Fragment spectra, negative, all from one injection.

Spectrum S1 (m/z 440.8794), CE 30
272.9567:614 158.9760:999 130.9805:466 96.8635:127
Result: Likely inorganic or metal-containing ion.

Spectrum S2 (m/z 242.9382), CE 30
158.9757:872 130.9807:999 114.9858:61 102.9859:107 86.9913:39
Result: Likely inorganic or metal-containing ion.

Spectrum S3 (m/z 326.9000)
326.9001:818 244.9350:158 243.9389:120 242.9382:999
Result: Likely inorganic or metal-containing ion.

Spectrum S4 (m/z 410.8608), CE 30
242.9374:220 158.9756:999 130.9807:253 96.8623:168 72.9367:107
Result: Likely inorganic or metal-containing ion.

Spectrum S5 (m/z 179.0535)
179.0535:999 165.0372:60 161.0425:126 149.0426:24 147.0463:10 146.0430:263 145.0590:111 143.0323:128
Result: Losses from the precursor: H2O to 161.0425, 2 H2O to 143.0323. No formula scored well. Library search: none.

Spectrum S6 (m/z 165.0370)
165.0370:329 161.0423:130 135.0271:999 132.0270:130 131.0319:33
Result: Tentative formulas, best first: C9H9OS- (score 0.36, explains 49%). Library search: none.

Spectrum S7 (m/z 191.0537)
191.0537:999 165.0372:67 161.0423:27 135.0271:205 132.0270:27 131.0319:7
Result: Losses from the precursor: CH2O to 161.0423. Tentative formulas, best first: C11H11OS- (score 0.17, explains 78%). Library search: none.

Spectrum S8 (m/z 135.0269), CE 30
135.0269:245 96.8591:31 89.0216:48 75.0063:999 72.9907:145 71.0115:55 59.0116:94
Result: Likely salt cluster ion: C2H8O5Na-.

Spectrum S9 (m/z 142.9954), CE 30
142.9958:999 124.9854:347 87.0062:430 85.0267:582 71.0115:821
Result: Best ion formula, uncertain: C3H2F3O3-. This scan alone may not settle the call.
Peaks: 142.9958 C3H2F3O3- (precursor); 124.9854 C3F3O2-; 87.0062 CH2F3O-; 71.0115 CH2F3-

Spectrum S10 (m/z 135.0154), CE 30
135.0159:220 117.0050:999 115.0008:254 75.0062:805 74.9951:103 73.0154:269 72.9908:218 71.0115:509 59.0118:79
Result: Losses from the precursor: H2O to 117.0050, C2H4O2 to 74.9951. No formula scored well. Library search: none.

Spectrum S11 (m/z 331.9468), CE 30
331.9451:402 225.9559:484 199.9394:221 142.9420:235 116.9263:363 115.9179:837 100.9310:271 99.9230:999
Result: Likely inorganic or metal-containing ion.

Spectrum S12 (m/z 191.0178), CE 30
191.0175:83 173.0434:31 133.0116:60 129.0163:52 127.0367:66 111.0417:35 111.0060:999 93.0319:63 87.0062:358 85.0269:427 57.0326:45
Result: Best ion formula, uncertain: C6H7O7-. The call may need more than this one scan.

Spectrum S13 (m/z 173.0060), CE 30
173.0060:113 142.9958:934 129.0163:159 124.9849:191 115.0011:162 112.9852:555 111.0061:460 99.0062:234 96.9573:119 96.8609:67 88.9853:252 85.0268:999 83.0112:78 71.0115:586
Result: Losses from the precursor: CO2 to 129.0163, C2H4O2 to 112.9852, C2H2O3 to 99.0062. No formula scored well. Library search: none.

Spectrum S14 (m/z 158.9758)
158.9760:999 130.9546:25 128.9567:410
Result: Likely inorganic or metal-containing ion. This scan alone may not settle the call.

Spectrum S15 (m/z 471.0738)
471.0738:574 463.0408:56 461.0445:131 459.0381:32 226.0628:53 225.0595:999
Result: Tentative formulas, best first: C19H19O14- (score 0.26, explains 57%). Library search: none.

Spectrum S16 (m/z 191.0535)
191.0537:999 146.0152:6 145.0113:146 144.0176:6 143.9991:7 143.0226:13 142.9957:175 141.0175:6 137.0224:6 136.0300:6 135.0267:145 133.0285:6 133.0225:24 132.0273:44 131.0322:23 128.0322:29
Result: Losses from the precursor: C2H6O to 145.0113, C2H4O2 to 131.0322. Tentative formulas, best first: C11H11OS- (score 0.33, explains 47%). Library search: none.

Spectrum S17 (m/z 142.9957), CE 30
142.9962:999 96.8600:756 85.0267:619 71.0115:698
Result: Best ion formula, uncertain: C3H2F3O3-.

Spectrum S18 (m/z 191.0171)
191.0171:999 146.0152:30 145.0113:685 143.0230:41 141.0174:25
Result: Losses from the precursor: CH2O2 to 145.0113. Tentative formulas, best first: C10H7O2S- (score 0.40, explains 55%). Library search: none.

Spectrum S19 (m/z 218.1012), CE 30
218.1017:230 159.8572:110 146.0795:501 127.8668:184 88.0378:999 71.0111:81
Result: Best structure, with high confidence: pantothenic acid, CC(C)(CO)C(O)C(=O)NCCC(=O)O (C9H17NO5, [M-H]-).

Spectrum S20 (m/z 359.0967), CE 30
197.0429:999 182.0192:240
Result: C15H19O10-; most likely C15H20O10 as [M-H]-. No structure assigned.
Peaks: 197.0429 C9H9O5-; 182.0192 C8H6O5-•
Structure candidates for C15H20O10 [M-H]-, most likely first: 0.08 6'-Methoxypolygoacetophenoside, COc1cc(O)c(OC2OC(CO)C(O)C(O)C2O)c(O)c1C(C)=O; 0.04 Glucosyringic acid, COc1cc(C(=O)O)cc(OC)c1OC1OC(CO)C(O)C(O)C1O; 0.88 something else

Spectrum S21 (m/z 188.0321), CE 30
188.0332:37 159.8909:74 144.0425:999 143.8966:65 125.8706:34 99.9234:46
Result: Losses from the precursor: CO2 to 144.0425. Tentative formulas, best first: C3H11NO6P- (score 0.58, explains 52%). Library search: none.

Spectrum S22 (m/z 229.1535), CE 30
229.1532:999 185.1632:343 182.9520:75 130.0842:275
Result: C11H21N2O3-; most likely C11H22N2O3 as [M-H]-. No structure assigned.

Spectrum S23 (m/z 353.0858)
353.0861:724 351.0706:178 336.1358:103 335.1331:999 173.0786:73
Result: Best ion formula, uncertain: C16H17O9-. Much of the strong signal is not assigned to this ion.

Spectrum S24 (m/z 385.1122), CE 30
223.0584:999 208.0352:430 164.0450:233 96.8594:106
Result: C17H21O10-; most likely C17H22O10 as [M-H]-. No structure assigned.
Peaks: 223.0584 C11H11O5-; 208.0352 C10H8O5-•; 164.0450 C9H8O3-•
Structure candidates for C17H22O10 [M-H]-, most likely first: 0.06 Sinapic acid O-glucoside, COc1cc(C=CC(=O)O)cc(OC)c1OC1OC(CO)C(O)C(O)C1O; 0.04 Sinapoylhexoside, COc1cc(C=CC(=O)OC2OC(CO)C(O)C(O)C2O)cc(OC)c1O; 0.90 something else

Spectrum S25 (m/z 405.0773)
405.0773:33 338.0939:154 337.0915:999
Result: Best ion formula, uncertain: C17H18NaO10-. Another ion of the same compound would help confirm this.
Peaks: 405.0773 C17H18NaO10- (precursor); 337.0915 C16H17O8-
